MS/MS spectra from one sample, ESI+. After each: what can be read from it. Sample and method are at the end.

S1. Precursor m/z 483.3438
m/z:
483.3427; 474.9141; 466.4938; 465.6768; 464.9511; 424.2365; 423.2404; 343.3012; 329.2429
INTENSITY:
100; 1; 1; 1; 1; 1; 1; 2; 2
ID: Composition C29H48NaO4+; not identified further. Another ion of the same compound would help confirm this. tR 971 s.

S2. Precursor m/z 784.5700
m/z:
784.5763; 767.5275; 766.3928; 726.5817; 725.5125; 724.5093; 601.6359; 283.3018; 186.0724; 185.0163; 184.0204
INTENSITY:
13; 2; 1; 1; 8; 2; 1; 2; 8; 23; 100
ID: Ion formula probably C42H82NNaO8P+. The selected precursor is its M+2 isotope peak. tR 1130 s.

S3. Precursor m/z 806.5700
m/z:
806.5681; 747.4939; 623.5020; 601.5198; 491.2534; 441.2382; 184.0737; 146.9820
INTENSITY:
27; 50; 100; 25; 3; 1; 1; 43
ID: Ion formula probably C46H81NO8P+. This scan alone may not settle the call. (p = 0.78). tR 1172 s.
Fragment ions: m/z 601.5198 C39H69O4+; m/z 747.4939 C43H72O8P+ (loss of C3H9N); m/z 806.5681 C46H81NO8P+ (precursor)

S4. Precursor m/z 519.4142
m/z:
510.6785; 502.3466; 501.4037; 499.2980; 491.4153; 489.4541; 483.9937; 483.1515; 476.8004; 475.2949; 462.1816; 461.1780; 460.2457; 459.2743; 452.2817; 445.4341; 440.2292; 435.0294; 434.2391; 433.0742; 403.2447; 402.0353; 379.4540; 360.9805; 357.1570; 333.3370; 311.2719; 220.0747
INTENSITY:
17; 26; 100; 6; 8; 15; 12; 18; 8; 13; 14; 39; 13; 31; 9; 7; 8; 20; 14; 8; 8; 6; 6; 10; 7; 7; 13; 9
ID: Ion formula probably C31H55N2O4+. tR 1041 s.

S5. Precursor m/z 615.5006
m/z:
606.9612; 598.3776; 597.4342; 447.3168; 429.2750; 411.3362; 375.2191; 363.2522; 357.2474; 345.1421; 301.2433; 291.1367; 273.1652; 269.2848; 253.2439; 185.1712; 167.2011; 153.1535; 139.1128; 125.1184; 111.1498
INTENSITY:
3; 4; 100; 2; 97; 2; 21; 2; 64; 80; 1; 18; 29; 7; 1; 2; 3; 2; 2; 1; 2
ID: Composition C36H71O5S+; not identified further. This scan alone may not settle the call. Much of the strong signal is not assigned to this ion. tR 1345 s.

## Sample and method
Species: Homo sapiens
Mass spectrometer: LTQ Velos ETD
Clinical group: reference population (no known metabolic disease)
Material: cerebrospinal fluid
Method: lipidomics LC-MS/MS positive mode
Study: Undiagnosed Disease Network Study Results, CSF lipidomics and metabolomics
